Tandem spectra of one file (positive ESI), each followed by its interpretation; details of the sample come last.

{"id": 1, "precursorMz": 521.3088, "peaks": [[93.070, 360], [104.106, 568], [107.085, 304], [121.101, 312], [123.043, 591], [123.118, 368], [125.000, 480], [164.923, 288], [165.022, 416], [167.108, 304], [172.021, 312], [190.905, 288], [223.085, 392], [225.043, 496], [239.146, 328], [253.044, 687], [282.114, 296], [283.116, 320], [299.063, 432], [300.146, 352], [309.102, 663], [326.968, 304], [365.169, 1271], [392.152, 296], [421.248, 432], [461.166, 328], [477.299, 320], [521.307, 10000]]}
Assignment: Best ion formula, uncertain: C27H46NaO8+. The call may need more than this one scan. RT 759 s.

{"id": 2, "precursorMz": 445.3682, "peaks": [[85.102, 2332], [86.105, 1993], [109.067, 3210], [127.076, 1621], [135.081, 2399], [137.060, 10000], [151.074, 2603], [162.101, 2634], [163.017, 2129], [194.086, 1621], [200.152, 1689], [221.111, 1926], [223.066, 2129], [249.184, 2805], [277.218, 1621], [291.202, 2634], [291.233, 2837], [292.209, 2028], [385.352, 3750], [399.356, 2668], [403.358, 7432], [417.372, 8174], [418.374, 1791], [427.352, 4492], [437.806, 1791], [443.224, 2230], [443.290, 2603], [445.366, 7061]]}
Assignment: Best ion formula, uncertain: C29H49O3+. RT 760 s.

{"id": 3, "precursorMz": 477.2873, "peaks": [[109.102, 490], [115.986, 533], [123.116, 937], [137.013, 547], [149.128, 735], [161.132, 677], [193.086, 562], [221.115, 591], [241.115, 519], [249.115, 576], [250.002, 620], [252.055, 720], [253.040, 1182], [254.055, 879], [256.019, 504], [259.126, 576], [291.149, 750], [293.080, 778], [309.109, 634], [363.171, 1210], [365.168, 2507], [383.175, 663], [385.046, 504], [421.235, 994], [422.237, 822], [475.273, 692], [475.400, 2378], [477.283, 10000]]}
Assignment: By mass alone: 149.128 C6H17N2O2+, 109.102 C8H13+. RT 760 s.

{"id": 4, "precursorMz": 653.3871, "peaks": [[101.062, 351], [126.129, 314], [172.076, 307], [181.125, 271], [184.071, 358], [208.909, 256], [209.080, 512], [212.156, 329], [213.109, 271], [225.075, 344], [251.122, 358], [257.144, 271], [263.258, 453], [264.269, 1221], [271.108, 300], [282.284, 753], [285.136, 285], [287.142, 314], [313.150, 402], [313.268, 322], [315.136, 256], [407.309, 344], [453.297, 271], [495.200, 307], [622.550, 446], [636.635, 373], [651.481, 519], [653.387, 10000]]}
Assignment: By mass alone: 126.129 C8H16N+, 101.062 C5H9O2+. RT 760 s.

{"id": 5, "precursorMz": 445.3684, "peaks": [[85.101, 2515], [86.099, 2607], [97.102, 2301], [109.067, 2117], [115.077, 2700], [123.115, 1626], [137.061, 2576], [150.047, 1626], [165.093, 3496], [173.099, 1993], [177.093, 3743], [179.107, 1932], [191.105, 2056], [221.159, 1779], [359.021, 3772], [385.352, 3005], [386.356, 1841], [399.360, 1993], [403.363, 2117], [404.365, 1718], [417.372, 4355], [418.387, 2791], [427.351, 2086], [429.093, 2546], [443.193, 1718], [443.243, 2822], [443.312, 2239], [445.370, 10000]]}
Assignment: Best ion formula, uncertain: C29H49O3+. RT 761 s.

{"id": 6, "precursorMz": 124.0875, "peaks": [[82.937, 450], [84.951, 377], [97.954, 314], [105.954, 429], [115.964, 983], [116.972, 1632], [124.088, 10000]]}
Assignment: Best ion formula, uncertain: C6H10N3+. RT 761 s.

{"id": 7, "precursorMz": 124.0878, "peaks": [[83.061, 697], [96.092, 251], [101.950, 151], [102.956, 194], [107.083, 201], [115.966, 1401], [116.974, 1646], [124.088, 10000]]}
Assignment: Best ion formula, uncertain: C6H10N3+. This scan alone may not settle the call. RT 762 s.

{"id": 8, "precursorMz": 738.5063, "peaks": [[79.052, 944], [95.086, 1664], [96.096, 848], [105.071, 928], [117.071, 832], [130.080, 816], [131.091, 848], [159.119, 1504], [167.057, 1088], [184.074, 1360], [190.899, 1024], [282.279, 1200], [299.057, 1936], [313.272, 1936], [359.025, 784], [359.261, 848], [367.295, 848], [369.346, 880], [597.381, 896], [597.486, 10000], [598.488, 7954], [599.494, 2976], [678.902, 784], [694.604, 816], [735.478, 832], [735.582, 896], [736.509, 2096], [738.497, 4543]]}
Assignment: Best ion formula, uncertain: C41H73NO8P+. RT 764 s.

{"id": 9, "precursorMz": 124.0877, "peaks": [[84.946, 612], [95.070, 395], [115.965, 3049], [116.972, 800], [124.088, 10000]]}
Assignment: Best ion formula, uncertain: C6H10N3+. This scan alone may not settle the call. RT 766 s.

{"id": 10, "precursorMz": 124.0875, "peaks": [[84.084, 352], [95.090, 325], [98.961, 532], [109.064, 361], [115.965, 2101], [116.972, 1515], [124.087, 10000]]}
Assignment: Best ion formula, uncertain: C6H10N3+. RT 767 s.

{"id": 11, "precursorMz": 445.3677, "peaks": [[81.071, 1831, "C6H9+"], [83.086, 1898, "C6H11+"], [93.071, 1348, "C7H9+"], [95.086, 2117, "C7H11+"], [97.103, 2773, "C7H13+"], [107.088, 1068], [111.079, 889], [111.118, 3179, "C8H15+"], [121.102, 1340, "C9H13+"], [137.057, 962], [137.133, 1844, "C10H17+"], [139.077, 8320, "C8H11O2+"], [140.079, 1102], [149.135, 1128], [151.077, 856, "C9H11O2+"], [163.149, 1970, "C12H19+"], [165.058, 1852], [165.091, 2030, "C10H13O2+"], [193.090, 1738], [205.126, 949], [217.123, 949, "C14H17O2+"], [289.290, 4573, "C21H37+"], [290.291, 1321], [307.302, 4360, "C21H39O+"], [308.299, 1898], [417.370, 1334], [427.354, 1334], [445.369, 10000, "C29H49O3+ (precursor)"]]}
Assignment: Ion formula C29H49O3+; adduct and structure open. This scan alone may not settle the call. Confidence 0.93. RT 768 s.

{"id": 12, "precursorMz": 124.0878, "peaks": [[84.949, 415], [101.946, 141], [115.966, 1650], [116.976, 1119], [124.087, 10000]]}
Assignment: Reads as inorganic or metal-containing ion. This scan alone may not settle the call. Confidence 0.75. RT 768 s.

{"id": 13, "precursorMz": 445.3681, "peaks": [[81.071, 2197, "C6H9+"], [83.087, 2903, "C6H11+"], [85.101, 964, "C6H13+"], [95.086, 1422, "C7H11+"], [97.103, 1404], [109.101, 1698, "C8H13+"], [111.118, 1462, "C8H15+"], [135.116, 911], [139.077, 7451, "C8H11O2+"], [149.132, 881, "C11H17+"], [151.076, 987, "C9H11O2+"], [163.148, 2433, "C12H19+"], [165.054, 1063, "C9H9O3+"], [165.092, 1204, "C10H13O2+"], [167.143, 1204, "C11H19O+"], [189.125, 999], [193.087, 2510, "C11H13O3+"], [193.199, 693], [203.108, 1040, "C13H15O2+"], [217.125, 729, "C14H17O2+"], [289.289, 4365, "C21H37+"], [290.294, 870], [307.299, 3994, "C21H39O+"], [308.305, 1639], [417.370, 1416], [427.361, 1181, "C29H47O2+ (loss of H2O)"], [443.298, 999], [445.368, 10000, "C29H49O3+ (precursor)"]]}
Assignment: Ion C29H49O3+, likely [M+H]+ of C29H48O3; structure open. Confidence 0.74. RT 769 s.

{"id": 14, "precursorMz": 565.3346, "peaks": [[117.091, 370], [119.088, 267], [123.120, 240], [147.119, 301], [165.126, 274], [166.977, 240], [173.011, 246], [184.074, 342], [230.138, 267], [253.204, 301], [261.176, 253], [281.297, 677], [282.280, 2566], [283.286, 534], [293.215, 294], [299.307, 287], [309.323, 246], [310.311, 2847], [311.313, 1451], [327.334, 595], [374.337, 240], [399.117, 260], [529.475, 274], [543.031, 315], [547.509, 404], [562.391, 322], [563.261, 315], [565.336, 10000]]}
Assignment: By mass alone: 147.119 C11H15+. RT 770 s.

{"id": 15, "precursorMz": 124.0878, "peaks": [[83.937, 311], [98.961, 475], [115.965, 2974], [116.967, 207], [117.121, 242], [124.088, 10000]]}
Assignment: Reads as inorganic or metal-containing ion. This scan alone may not settle the call. Confidence 0.74. RT 770 s.

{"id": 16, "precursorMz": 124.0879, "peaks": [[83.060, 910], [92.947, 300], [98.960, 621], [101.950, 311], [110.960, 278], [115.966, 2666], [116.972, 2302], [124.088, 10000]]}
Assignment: Best ion formula, uncertain: C6H10N3+. RT 771 s.

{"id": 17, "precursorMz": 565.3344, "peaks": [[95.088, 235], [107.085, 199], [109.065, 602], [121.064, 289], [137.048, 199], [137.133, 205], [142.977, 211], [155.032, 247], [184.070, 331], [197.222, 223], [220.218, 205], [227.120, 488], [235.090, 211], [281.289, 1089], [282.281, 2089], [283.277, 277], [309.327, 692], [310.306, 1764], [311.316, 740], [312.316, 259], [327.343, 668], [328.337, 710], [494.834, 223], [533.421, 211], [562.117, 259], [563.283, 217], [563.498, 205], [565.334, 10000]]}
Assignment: By mass alone: 137.133 C10H17+. RT 771 s.

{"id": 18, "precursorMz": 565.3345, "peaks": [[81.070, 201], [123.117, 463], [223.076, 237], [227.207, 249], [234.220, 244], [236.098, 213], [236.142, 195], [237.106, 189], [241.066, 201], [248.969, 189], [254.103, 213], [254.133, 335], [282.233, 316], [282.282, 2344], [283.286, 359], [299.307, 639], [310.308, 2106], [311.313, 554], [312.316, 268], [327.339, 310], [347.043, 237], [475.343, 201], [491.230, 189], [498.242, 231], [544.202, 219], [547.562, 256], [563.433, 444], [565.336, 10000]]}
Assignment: By mass alone: 123.117 C9H15+, 81.070 C6H9+. RT 772 s.

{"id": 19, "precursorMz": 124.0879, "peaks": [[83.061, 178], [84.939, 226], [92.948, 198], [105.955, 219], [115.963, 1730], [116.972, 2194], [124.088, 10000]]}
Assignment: Best ion formula, uncertain: C6H10N3+. RT 773 s.

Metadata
Source: Mus musculus
Mass spectrometer: maXis 4G
Material: peripheral blood plasma
Extract: methanol
Setting: germ-free
Dose: undiluted
Project: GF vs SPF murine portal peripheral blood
